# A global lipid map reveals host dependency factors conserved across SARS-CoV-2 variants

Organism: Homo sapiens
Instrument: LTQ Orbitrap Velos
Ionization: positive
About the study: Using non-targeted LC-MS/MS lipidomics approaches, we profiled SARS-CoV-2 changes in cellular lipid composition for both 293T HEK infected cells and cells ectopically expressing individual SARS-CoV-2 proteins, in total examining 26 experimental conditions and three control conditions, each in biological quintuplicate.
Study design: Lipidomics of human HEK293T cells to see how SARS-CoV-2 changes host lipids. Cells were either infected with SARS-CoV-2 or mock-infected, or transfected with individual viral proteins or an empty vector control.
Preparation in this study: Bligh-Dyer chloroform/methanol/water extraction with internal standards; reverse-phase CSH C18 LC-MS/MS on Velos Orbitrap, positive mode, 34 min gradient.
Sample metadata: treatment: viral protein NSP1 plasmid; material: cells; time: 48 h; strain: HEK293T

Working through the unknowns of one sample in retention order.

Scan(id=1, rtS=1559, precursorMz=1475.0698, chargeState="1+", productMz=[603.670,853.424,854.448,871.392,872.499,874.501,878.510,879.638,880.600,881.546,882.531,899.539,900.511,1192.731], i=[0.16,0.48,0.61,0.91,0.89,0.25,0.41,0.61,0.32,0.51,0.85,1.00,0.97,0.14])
Ion formula probably C81H154NO17P2+. Some main peaks are unassigned, so the spectrum may be mixed.

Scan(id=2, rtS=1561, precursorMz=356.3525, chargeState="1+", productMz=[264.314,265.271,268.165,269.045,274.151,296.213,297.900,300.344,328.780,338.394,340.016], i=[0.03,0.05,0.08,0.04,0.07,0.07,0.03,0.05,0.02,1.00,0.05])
Ion formula probably C22H46NO2+. Some main peaks are unassigned, so the spectrum may be mixed.

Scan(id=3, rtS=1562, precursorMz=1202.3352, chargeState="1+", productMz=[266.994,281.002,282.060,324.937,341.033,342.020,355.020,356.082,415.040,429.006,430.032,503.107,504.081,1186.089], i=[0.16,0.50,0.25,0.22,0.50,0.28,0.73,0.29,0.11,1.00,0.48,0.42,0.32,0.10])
Reads as siloxane background ion. A better scan would help confirm this.

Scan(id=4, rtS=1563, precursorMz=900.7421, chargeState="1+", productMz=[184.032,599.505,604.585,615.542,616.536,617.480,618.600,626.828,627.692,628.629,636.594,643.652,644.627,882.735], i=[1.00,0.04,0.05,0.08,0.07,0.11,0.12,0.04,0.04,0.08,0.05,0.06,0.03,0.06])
Ion formula probably C52H103NO8P+. Class: Glycerophospholipids.
Assigned peaks: 882.735 C52H101NO7P+; 636.594 C40H78NO4+

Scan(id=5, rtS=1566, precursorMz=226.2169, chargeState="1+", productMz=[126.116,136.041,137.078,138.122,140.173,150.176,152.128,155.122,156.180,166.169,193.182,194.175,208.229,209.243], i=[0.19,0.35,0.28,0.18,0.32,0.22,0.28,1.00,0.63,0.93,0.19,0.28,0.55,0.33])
Ion formula probably C14H28NO+. A better scan would help confirm this. Some main peaks are unassigned, so the spectrum may be mixed.

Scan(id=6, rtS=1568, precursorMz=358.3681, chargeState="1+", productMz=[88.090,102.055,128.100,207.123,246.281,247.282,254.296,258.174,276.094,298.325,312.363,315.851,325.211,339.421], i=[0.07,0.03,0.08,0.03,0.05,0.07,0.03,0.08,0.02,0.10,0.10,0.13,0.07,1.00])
Ion formula probably C22H48NO2+. Some main peaks are unassigned, so the spectrum may be mixed.

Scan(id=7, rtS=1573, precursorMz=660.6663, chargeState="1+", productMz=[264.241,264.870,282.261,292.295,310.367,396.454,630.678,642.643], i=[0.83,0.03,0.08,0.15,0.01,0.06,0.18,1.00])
Ion formula probably C44H86NO2+. A better scan would help confirm this. Some main peaks are unassigned, so the spectrum may be mixed.

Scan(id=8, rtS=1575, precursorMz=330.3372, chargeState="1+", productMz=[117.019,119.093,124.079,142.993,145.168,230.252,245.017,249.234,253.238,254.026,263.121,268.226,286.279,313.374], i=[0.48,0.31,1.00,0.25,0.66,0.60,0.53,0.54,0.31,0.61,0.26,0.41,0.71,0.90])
Ion formula probably C20H44NO2+. Some main peaks are unassigned, so the spectrum may be mixed.

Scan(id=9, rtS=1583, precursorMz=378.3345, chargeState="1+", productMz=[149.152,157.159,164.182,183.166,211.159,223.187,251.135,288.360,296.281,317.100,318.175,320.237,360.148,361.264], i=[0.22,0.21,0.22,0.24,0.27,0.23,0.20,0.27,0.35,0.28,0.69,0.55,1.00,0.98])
Composition C22H45NNaO2+; not identified further. This ion alone may not settle the call. Some main peaks are unassigned, so the spectrum may be mixed.

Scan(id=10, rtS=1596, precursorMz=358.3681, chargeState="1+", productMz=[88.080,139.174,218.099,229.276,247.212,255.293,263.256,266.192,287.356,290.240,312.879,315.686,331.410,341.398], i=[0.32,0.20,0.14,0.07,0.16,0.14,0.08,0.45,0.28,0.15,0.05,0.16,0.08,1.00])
Ion formula probably C22H48NO2+. Some main peaks are unassigned, so the spectrum may be mixed.

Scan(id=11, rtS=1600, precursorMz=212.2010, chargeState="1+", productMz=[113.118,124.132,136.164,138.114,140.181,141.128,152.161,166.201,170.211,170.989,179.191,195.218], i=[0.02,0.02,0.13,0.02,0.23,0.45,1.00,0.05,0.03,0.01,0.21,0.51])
Ion formula probably C13H26NO+. A better scan would help confirm this. Some main peaks are unassigned, so the spectrum may be mixed.

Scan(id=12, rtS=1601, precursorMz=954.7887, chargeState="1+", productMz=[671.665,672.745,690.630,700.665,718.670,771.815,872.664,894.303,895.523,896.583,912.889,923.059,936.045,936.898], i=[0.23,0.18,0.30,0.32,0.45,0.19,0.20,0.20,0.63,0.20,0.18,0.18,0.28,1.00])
Ion formula probably C56H109NO8P+. This ion alone may not settle the call.

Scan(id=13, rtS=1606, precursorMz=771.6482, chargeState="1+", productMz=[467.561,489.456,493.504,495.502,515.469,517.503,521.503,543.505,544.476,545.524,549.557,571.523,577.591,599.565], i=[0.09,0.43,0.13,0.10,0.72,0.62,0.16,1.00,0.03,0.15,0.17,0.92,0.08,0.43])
Ion formula probably C47H88NaO6+. This ion alone may not settle the call.

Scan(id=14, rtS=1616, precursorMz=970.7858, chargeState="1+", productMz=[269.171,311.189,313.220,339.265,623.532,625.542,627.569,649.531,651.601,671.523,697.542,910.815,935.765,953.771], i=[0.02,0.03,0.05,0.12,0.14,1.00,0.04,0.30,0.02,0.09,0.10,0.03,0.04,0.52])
Ion formula probably C63H104NO6+.
Assigned peaks: 697.542 C44H73O6+; 625.542 C38H73O6+

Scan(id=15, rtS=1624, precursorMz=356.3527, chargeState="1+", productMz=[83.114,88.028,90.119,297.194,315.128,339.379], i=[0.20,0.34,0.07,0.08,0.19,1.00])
Composition C22H46NO2+; not identified further.

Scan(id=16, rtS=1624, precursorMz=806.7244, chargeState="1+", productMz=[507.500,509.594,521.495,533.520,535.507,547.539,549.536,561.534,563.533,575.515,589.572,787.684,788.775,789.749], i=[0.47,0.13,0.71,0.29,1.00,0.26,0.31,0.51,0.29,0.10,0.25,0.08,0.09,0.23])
Ion formula probably C50H96NO6+.

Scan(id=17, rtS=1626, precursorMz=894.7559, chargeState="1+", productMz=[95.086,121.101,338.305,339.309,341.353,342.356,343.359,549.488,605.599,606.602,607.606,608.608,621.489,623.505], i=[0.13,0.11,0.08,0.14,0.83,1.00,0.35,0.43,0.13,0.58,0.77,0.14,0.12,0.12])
Composition C57H100NO6+; not identified further.

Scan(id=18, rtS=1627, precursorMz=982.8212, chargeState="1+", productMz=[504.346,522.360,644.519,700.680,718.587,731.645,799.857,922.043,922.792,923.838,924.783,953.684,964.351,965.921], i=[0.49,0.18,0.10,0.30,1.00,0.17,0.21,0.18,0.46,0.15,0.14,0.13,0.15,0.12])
Composition C58H113NO8P+; not identified further. This ion alone may not settle the call.

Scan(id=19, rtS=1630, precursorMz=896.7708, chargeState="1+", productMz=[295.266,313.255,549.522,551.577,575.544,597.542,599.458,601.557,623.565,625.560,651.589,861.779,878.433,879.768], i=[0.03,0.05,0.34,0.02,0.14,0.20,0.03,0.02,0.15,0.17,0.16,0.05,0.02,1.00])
Ion formula probably C57H102NO6+. Class: Glycerolipids.
Assigned peaks: 879.768 C57H101NO5+•; 623.565 C42H73NO2+•; 575.544 C41H69N+•

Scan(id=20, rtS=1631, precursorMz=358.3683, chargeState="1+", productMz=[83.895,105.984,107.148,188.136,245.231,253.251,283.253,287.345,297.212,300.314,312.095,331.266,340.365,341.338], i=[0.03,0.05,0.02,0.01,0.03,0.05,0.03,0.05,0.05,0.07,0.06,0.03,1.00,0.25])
Ion formula probably C22H48NO2+.

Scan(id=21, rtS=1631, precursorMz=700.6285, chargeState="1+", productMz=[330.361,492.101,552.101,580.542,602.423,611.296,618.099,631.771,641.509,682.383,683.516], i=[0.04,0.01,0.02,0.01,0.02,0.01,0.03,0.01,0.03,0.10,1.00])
Ion formula probably C42H86NO4S+. A better scan would help confirm this. Some main peaks are unassigned, so the spectrum may be mixed.

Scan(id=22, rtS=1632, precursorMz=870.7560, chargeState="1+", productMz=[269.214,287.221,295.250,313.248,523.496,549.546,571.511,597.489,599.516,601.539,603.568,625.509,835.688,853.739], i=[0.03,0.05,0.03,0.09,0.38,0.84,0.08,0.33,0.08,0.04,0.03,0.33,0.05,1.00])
Composition C55H100NO6+; not identified further.

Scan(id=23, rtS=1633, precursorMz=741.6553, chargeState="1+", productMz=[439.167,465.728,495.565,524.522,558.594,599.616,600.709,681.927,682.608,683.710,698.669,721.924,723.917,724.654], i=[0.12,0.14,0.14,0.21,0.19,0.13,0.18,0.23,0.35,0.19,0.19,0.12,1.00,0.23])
Ion formula probably C44H89N2O4S+. This ion alone may not settle the call.

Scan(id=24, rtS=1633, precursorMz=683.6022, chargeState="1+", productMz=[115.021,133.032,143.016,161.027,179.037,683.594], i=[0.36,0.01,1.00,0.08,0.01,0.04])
Ion formula probably C42H83O4S+.
Assigned peaks: 683.594 precursor; 161.027 C6H9O3S+; 143.016 C6H7O2S+; 115.021 C5H7OS+

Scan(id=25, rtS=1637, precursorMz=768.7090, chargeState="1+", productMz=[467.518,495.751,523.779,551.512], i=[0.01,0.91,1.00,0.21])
Ion formula probably C47H94NO6+. Some main peaks are unassigned, so the spectrum may be mixed.

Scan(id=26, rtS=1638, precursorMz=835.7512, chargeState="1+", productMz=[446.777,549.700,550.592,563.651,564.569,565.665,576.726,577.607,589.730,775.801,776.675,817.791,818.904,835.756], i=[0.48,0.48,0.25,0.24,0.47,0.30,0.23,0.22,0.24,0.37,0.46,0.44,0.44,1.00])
Ion formula probably C51H99N2O6+. This ion alone may not settle the call.

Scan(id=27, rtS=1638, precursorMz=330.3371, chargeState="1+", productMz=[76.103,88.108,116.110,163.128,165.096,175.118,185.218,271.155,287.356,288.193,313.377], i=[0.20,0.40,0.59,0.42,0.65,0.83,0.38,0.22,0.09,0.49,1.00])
Ion formula probably C20H44NO2+. Some main peaks are unassigned, so the spectrum may be mixed.

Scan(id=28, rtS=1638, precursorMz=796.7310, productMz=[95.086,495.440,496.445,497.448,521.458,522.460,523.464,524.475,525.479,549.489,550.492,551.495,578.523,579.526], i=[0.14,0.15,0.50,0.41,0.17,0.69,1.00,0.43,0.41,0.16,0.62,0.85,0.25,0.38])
Ion formula probably C49H96NO6+. What was isolated is the M+2 isotope of that ion.

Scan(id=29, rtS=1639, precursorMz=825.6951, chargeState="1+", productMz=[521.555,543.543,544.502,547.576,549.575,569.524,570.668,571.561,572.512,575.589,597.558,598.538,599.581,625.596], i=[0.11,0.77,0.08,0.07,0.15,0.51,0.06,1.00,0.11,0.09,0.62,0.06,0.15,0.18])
Composition C51H94NaO6+; not identified further. A better scan would help confirm this.
